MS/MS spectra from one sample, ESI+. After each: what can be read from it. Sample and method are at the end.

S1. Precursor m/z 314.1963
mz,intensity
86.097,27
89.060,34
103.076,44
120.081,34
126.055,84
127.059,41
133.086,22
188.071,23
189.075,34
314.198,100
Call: Ion formula probably C16H28NO5+. A better scan would help confirm this. Eluted at 9.6 min.
Peaks:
  86.097 C5H12N+
  89.060 C4H9O2+
  103.076 C5H11O2+
  120.081 C8H10N+ (loss of C8H18O5)
  126.055 C6H8NO2+ (loss of C10H20O3)
  133.086 C6H13O3+ (loss of C10H15NO2)
  314.198 C16H28NO5+ precursor

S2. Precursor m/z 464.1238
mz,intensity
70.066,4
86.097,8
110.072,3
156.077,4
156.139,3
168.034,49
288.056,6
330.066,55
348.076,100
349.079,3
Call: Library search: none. No confident formula. Small ions: 86.097 C5H12N+. Eluted at 9.4 min.

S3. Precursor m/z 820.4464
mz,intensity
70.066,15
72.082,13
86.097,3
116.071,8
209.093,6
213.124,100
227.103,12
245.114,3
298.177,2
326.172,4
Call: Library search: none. No confident formula. Small ions: 116.071 C5H10NO2+, 72.082 C4H10N+, 70.066 C4H8N+. Eluted at 9.4 min.

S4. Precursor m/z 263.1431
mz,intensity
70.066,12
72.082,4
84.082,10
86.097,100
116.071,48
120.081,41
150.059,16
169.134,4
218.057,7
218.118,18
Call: Ion formula C11H23N2O3S+; adduct and structure open. A better scan would help confirm this. Eluted at 9.2 min.
Peaks:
  70.066 C4H8N+ (loss of C7H15NO3S)
  84.082 C5H10N+ (loss of C6H13NO3S)
  86.097 C5H12N+ (loss of C6H11NO3S)
  116.071 C5H10NO2+ (loss of C6H13NOS)
  120.081 C8H10N+ (loss of C3H13NO3S)
  150.059 C5H12NO2S+ (loss of C6H11NO)

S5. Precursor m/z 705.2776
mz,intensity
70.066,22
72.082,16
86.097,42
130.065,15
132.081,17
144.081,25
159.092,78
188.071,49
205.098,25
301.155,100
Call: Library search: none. No confident formula. Small ions: 159.092 C10H11N2+, 144.081 C10H10N+, 132.081 C9H10N+, 130.065 C9H8N+, 86.097 C5H12N+, 72.082 C4H10N+, 70.066 C4H8N+. Eluted at 9.4 min.

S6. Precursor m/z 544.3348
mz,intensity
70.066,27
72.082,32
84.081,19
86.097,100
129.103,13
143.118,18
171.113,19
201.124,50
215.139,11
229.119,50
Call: Ion formula probably C25H46N5O8+. Eluted at 9.7 min.
Peaks:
  70.066 C4H8N+
  72.082 C4H10N+
  84.081 C5H10N+
  86.097 C5H12N+
  129.103 C6H13N2O+
  143.118 C7H15N2O+
  171.113 C8H15N2O2+
  201.124 C9H17N2O3+
  215.139 C10H19N2O3+
  229.119 C10H17N2O4+

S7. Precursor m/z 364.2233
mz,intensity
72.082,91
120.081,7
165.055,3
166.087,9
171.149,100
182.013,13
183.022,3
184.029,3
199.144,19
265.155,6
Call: [M+H]+ of C19H29N3O4; probably Val-Val-Phe, CC(C)C(N)C(=O)NC(C(=O)NC(Cc1ccccc1)C(=O)O)C(C)C or a near isomer. Class: Polypeptides. Eluted at 9.2 min.
Structure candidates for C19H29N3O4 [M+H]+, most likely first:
  Val-Val-Phe, CC(C)C(N)C(=O)NC(C(=O)NC(Cc1ccccc1)C(=O)O)C(C)C (75%)
  none of these (25%)
Peaks:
  72.082 C4H10N+
  120.081 C8H10N+
  166.087 C9H12NO2+ (loss of C10H18N2O2)
  171.149 C9H19N2O+ (loss of C10H11NO3)
  199.144 C10H19N2O2+ (loss of C9H11NO2)
  265.155 C14H21N2O3+ (loss of C5H9NO)

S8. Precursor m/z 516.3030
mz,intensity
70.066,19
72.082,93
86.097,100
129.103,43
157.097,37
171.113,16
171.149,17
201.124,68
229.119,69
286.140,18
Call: Likely formula C23H41N5O8 ([M+H]+, ion C23H42N5O8+). Eluted at 9.2 min.
Peaks:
  70.066 C4H8N+
  72.082 C4H10N+
  86.097 C5H12N+
  129.103 C6H13N2O+
  157.097 C7H13N2O2+
  171.113 C8H15N2O2+
  171.149 C9H19N2O+
  201.124 C9H17N2O3+
  229.119 C10H17N2O4+
  286.140 C12H20N3O5+

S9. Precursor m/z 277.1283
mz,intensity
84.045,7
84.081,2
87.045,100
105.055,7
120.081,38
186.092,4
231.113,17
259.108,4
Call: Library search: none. No confident formula. Small ions: 120.081 C8H10N+, 105.055 C4H9O3+, 87.045 C4H7O2+, 84.045 C4H6NO+. Eluted at 9.6 min.

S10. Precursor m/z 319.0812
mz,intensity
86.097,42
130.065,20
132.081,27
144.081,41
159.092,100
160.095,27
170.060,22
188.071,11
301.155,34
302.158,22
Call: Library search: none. No confident formula. Small ions: 144.081 C10H10N+, 132.081 C9H10N+, 130.065 C9H8N+, 86.097 C5H12N+. Eluted at 9.2 min.

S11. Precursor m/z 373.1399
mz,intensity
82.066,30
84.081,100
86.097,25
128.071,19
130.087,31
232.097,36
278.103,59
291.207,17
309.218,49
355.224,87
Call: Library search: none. No confident formula. Small ions: 86.097 C5H12N+, 84.081 C5H10N+, 82.066 C5H8N+. Eluted at 9.7 min.

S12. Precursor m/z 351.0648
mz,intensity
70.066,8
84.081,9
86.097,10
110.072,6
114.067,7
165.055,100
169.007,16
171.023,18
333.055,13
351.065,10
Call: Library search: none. Ranked ion formulas (unconfirmed): C15H15N2O6S+ (score 0.87, explains 87%). If right, neutral C15H14N2O6S, [M+H]+. If C15H15N2O6S+: fragment formulas: 333.055 C15H13N2O5S+, 171.023 C6H7N2O2S+, 169.007 C6H5N2O2S+, 165.055 C9H9O3+, 84.081 C5H10N+, 70.066 C4H8N+. Mass differences fit H2O to 333.055. Eluted at 9.2 min.

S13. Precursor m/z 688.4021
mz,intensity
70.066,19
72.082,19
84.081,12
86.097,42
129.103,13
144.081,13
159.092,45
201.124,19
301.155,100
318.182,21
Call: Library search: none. No confident formula. Small ions: 159.092 C10H11N2+, 144.081 C10H10N+, 86.097 C5H12N+, 84.081 C5H10N+, 72.082 C4H10N+, 70.066 C4H8N+. Eluted at 9.4 min.

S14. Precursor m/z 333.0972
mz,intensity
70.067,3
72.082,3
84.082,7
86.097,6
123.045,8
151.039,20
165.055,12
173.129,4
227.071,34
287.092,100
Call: Likely formula C17H16O7 ([M+H]+, ion C17H17O7+). Eluted at 9.7 min.
Structure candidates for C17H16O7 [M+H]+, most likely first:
  O=C(CCc1ccc(O)c(O)c1)OC(C(=O)O)c1ccc(O)cc1 (21%)
  none of these (79%)
Peaks:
  123.045 C7H7O2+
  151.039 C8H7O3+ (loss of C9H10O4)
  165.055 C9H9O3+ (loss of C8H8O4)
  227.071 C14H11O3+ (loss of C3H6O4)
  287.092 C16H15O5+ (loss of CH2O2)

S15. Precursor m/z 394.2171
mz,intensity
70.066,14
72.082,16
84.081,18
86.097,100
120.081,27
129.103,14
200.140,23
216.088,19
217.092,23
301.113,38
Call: [M+H]+ of C19H28N4O5; a weak lead is Leu-Asn-Phe, CC(C)CC(N)C(=O)NC(CC(N)=O)C(=O)NC(Cc1ccccc1)C(=O)O or something close to it. The selected precursor is its M+1 isotope peak. Eluted at 9.4 min.

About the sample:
Source: Mus musculus
Acquired on: Q-Exactive
Preparation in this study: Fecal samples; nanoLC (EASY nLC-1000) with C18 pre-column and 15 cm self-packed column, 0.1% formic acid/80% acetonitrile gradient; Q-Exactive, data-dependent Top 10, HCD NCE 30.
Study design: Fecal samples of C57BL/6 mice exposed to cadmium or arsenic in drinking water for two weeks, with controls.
Sample metadata: strain: C57BL/6; medium: drinking water; time: 2 weeks exposure; method: nanoLC Q-Exactive positive DDA; material: feces
Project: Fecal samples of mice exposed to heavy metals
